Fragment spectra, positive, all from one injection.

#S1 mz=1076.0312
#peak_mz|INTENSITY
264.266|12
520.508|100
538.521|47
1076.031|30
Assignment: The ion is C68H135N2O6+. Some main peaks are unassigned, so the spectrum may be mixed. Eluted at 411 s.

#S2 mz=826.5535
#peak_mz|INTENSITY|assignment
184.073|5|C5H15NO4P+
341.305|9|C21H41O3+
627.532|94|C41H71O4+ (C4H10NO6P lost)
641.549|46|C42H73O4+ (C3H8NO6P lost)
826.555|100|C45H81NO10P+ precursor
Assignment: Best ion formula, uncertain: C45H81NO10P+. Eluted at 368 s.

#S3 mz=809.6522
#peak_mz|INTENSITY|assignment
184.073|40|C5H15NO4P+
668.595|4|
791.646|3|C47H88N2O5P+ (H2O lost)
809.652|100|C47H90N2O6P+ precursor
Assignment: Likely the lipid SM 42:4;O2 (C47H89N2O6P, [M+H]+). A better scan would help confirm this. Eluted at 408 s.

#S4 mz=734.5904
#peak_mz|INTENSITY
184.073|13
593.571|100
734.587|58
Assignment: Precursor loses C2H8NO4P to 593.571. Tentative formulas, best first: C42H81NNaO7+, score 0.13. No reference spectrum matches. Eluted at 407 s.

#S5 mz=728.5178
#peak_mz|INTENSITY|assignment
146.982|2|C2H5NaO4P+
184.073|1|
523.471|4|
545.453|10|
669.444|16|C35H67NaO8P+ (C3H9N lost)
728.523|100|C38H76NNaO8P+ precursor
Assignment: Ion C38H76NNaO8P+, likely [M+Na]+ of C38H76NO8P; structure open. Likely class: Glycerophospholipids. Eluted at 351 s.

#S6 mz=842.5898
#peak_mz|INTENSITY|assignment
339.290|100|C21H39O3+
389.306|84|C25H41O3+
784.570|4|
807.555|15|C46H80O9P+ (H2O + NH3 lost)
825.564|45|C46H82O10P+ (NH3 lost)
842.593|62|C46H85NO10P+ precursor
Assignment: Best ion formula, uncertain: C46H85NO10P+. Eluted at 343 s.

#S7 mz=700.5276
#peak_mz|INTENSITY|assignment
279.268|2|C19H35O+
313.274|3|C19H37O3+
337.274|54|C21H37O3+
339.290|2|C21H39O3+
364.261|27|
460.282|4|C23H43NO6P+
559.509|17|C37H67O3+ (C2H8NO4P lost)
682.516|2|C39H73NO6P+ (H2O lost)
700.528|100|C39H75NO7P+ precursor
Assignment: Tentatively the lipid PE O-34:3 (C39H74NO7P, [M+H]+). Eluted at 402 s.

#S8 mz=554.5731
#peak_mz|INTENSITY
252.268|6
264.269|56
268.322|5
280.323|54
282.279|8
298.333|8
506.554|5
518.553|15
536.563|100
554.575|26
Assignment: Precursor loses H2O to 536.563, 2 H2O to 518.553. No formula scored well. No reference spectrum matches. Eluted at 407 s.

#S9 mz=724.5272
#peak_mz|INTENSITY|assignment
203.179|11|C15H23+
266.284|11|C18H36N+
269.226|10|C20H29+
279.268|12|C19H35O+
361.273|100|C23H37O3+
364.260|97|C18H39NO4P+
484.282|22|C25H43NO6P+
583.508|64|C39H67O3+ (C2H8NO4P lost)
706.517|13|C41H73NO6P+ (H2O lost)
724.526|60|C41H75NO7P+ precursor
Assignment: Tentatively the lipid PE O-36:5 (C41H74NO7P, [M+H]+). Eluted at 397 s.

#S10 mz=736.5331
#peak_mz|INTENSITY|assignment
125.000|8|C2H6O4P+
184.073|100|C5H15NO4P+
185.075|61|
186.077|42|C8H12NO4+
734.227|14|
Assignment: Ion C42H75NO7P+, likely [M+H]+ of C42H74NO7P; structure open. Likely class: Glycerophospholipids. Eluted at 387 s.

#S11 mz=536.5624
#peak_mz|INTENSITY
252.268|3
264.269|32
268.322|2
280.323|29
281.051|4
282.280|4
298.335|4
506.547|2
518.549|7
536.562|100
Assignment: Likely siloxane background ion. A better scan would help confirm this. Eluted at 409 s.

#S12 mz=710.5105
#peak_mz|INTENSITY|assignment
203.178|2|C15H23+
252.269|2|C17H34N+
265.249|2|
269.227|2|C20H29+
350.245|21|C17H37NO4P+
361.274|37|C23H37O3+
484.276|3|
569.491|13|C38H65O3+ (C2H8NO4P lost)
692.508|2|
710.513|100|C40H73NO7P+ precursor
Assignment: Best ion formula, uncertain: C40H73NO7P+. Eluted at 382 s.

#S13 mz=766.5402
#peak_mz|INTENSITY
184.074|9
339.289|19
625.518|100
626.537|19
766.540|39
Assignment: The ion is C43H77NO8P+. Eluted at 384 s.

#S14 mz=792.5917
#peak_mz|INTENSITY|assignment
184.073|19|C5H15NO4P+
649.518|4|
650.521|6|
651.526|47|
784.582|2|
792.580|100|
Assignment: Ion C46H83NO7P+, likely [M+H]+ of C46H82NO7P; structure open. Likely class: Glycerophospholipids. Eluted at 375 s.

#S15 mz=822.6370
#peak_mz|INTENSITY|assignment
184.073|16|C5H15NO4P+
681.574|1|
763.605|1|C46H84O6P+ (C2H5NO lost)
764.607|10|C46H85O6P+•
822.638|100|C48H89NO7P+ precursor
Assignment: Ion C48H89NO7P+, likely [M+H]+ of C48H88NO7P; structure open. Eluted at 423 s.

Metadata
Organism or sample type: Mus musculus
Sample metadata: treatment: palmitate + oleate; material: macrophages; genotype: RAGE knockout; method: QTOF positive mode
Title: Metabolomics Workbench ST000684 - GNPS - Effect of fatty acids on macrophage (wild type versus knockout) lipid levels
